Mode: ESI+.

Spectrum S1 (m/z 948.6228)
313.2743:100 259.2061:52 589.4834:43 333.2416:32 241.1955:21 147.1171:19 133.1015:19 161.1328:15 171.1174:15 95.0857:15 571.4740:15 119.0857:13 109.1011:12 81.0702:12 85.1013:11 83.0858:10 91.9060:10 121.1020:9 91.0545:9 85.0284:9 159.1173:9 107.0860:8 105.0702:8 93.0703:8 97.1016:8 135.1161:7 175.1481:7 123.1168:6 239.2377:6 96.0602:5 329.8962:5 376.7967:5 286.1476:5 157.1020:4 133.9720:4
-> Fragments with one fitting formula: 171.1174 C13H15+, 161.1328 C12H17+, 147.1171 C11H15+, 133.1015 C10H13+, 119.0857 C9H11+, 109.1011 C8H13+, 95.0857 C7H11+, 81.0702 C6H9+. No confident formula. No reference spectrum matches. Observed at 631 s.

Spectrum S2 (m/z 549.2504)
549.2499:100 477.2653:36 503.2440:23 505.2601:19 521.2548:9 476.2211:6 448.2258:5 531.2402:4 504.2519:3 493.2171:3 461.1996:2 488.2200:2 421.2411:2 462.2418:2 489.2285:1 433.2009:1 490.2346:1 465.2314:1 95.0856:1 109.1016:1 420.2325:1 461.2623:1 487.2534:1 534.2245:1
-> Precursor loses H2O to 531.2402, CO to 521.2548, CO2 to 505.2601, CH2O2 to 503.2440. Best ion formula, uncertain: C33H33N4O4+. Observed at 629 s.
Possible structures for C33H32N4O4 [M+H]+ (probability): 0.09 C=Cc1c(C)c2cc3nc4c5c6[nH]c(cc7nc(cc1[nH]2)C(C)=C7CC)c(C)c6C(=O)OC5(O)C(=O)CCC4C3C; 0.05 C=CC1=C(C)c2cc3[nH]c(c4c5[nH]c(cc6nc(cc1n2)C(C)=C6CC)c(C)c5C(=O)OC4=O)C(CCC=O)C3C (in silico); 0.86 none of these

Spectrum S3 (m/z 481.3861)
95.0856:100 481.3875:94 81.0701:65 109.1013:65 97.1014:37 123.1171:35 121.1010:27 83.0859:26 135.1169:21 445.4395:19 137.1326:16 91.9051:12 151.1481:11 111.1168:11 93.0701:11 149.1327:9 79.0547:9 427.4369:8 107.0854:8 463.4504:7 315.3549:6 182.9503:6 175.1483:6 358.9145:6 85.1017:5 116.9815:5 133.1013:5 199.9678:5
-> Likely formula C27H54O5 ([M+Na]+, ion C27H54NaO5+). Another ion of the same compound would help confirm this. Observed at 637 s.

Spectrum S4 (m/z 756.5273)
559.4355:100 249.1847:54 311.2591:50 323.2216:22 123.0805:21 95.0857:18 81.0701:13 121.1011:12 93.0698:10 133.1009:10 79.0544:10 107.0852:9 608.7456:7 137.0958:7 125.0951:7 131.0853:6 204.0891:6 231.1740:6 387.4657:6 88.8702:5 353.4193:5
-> Best ion formula, uncertain: C39H75NNaO11+. Another ion of the same compound would help confirm this. Observed at 635 s.

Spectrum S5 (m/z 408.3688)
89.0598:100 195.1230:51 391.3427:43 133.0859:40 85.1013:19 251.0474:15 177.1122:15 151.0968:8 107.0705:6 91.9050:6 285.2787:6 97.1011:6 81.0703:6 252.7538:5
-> Precursor loses NH3 to 391.3427. Tentatively 2-[2-[2-(2-tetradecoxyethoxy)ethoxy]ethoxy]ethanol, CCCCCCCCCCCCCCOCCOCCOCCOCCO or a related isomer (C22H46O5, [M+NH4]+). Observed at 619 s.
Possible structures for C22H46O5 [M+NH4]+ (probability): 0.68 2-[2-[2-(2-tetradecoxyethoxy)ethoxy]ethoxy]ethanol, CCCCCCCCCCCCCCOCCOCCOCCOCCO; 0.32 none of these

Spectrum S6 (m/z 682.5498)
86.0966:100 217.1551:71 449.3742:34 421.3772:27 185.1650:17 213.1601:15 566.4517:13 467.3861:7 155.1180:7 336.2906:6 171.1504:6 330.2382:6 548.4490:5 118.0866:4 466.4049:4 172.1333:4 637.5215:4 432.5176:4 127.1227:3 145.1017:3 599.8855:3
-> Main product ions: 449.3742 C27H49N2O3+, 217.1551 C10H21N2O3+, 185.1650 C10H21N2O+, 86.0966 C5H12N+. Likely formula C37H68N4O6 ([M+NH4]+, ion C37H72N5O6+). Observed at 641 s.

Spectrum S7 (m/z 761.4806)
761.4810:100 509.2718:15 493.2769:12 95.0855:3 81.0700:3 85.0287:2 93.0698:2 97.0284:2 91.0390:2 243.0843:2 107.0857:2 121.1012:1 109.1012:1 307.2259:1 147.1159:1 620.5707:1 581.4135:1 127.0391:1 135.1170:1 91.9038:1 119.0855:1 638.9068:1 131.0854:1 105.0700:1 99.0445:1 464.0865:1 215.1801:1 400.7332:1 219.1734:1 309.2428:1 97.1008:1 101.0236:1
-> Fragments with one fitting formula: 121.1012 C9H13+, 107.0857 C8H11+, 97.0284 C5H5O2+, 95.0855 C7H11+, 93.0698 C7H9+, 91.0390 C3H7O3+, 85.0287 C4H5O2+, 81.0700 C6H9+. No confident formula. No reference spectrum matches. Observed at 618 s.

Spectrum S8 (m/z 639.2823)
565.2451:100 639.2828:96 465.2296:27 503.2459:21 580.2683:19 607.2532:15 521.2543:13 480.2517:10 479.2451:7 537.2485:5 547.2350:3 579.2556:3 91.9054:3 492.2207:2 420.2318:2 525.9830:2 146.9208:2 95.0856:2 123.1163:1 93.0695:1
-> Best ion formula, uncertain: C36H39N4O7+. Observed at 628 s.

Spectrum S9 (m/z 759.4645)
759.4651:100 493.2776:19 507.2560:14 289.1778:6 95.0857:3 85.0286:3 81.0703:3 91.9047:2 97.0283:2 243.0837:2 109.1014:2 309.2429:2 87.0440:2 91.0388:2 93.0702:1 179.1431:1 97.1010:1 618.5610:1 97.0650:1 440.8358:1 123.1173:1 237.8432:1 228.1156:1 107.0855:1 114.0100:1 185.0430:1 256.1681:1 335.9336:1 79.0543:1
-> Fragments with one fitting formula: 109.1014 C8H13+, 97.0283 C5H5O2+, 95.0857 C7H11+, 93.0702 C7H9+, 91.0388 C3H7O3+, 87.0440 C4H7O2+, 85.0286 C4H5O2+, 81.0703 C6H9+. Candidate ion formulas, none certain: C41H68NaO11+ (score 0.14, explains 89%). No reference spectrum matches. Observed at 622 s.

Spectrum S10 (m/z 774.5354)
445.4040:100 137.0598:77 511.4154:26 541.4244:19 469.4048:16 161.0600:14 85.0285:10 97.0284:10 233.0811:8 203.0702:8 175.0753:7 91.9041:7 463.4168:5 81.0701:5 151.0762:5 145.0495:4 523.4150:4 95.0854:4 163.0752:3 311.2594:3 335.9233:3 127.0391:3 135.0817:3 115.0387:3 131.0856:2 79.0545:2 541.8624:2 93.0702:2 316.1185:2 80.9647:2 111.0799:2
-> Fragments with one fitting formula: 97.0284 C5H5O2+, 85.0285 C4H5O2+, 81.0701 C6H9+. No confident formula. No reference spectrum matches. Observed at 629 s.

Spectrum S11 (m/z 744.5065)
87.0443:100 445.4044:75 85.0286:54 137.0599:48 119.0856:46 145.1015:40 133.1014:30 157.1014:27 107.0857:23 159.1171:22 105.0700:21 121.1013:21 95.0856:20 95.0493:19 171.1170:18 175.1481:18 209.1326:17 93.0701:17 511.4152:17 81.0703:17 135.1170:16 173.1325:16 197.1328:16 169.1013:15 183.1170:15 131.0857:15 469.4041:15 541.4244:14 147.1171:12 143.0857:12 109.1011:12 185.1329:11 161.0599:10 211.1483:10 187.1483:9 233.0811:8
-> Fragments with one fitting formula: 159.1171 C12H15+, 157.1014 C12H13+, 145.1015 C11H13+, 133.1014 C10H13+, 119.0856 C9H11+, 107.0857 C8H11+, 87.0443 C4H7O2+, 85.0286 C4H5O2+. Candidate ion formulas, none certain: C43H70NO9+ (score 0.40, explains 100%). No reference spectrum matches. Observed at 638 s.

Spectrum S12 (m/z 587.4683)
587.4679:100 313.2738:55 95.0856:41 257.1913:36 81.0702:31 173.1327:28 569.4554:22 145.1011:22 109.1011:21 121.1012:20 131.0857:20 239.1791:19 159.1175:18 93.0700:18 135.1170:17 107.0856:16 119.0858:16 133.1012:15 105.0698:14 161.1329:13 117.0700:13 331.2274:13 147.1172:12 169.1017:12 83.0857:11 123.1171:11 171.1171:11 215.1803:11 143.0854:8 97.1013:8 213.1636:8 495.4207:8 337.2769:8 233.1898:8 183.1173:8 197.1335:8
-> Fragments with one fitting formula: 173.1327 C13H17+, 159.1175 C12H15+, 145.1011 C11H13+, 131.0857 C10H11+, 121.1012 C9H13+, 109.1011 C8H13+, 95.0856 C7H11+, 81.0702 C6H9+. No confident formula. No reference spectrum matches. Observed at 641 s.

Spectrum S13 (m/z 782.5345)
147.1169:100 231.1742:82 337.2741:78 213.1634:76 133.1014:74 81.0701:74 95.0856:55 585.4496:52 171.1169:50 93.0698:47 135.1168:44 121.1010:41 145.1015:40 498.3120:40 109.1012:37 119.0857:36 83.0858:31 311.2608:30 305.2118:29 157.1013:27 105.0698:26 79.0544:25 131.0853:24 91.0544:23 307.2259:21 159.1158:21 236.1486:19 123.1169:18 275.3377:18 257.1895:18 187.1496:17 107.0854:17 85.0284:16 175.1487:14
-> Best ion formula, uncertain: C43H77NO9P+. Observed at 630 s.

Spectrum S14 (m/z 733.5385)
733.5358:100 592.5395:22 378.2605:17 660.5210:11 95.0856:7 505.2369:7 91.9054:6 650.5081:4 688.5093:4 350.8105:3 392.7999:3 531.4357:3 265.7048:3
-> The ion is C42H78KO7+. Another ion of the same compound would help confirm this. Observed at 635 s.

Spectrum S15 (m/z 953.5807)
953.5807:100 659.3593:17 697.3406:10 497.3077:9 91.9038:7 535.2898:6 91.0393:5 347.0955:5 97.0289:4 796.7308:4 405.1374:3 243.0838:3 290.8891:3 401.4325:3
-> Fragments with one fitting formula: 97.0289 C5H5O2+, 91.0393 C3H7O3+. No confident formula. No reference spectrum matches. Observed at 631 s.

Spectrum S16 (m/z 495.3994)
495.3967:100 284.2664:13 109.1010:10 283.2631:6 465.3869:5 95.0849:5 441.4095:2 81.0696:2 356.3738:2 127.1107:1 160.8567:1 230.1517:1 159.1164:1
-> Fragments with one fitting formula: 159.1164 C12H15+, 109.1010 C8H13+, 81.0696 C6H9+. No confident formula. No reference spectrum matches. Observed at 626 s.

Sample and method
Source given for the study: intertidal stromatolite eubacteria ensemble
Acquired on: Q Exactive
Preparation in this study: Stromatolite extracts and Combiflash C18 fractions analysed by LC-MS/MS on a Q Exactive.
Sample: flag: 1; material: stromatolite; setting: intertidal pool
Title: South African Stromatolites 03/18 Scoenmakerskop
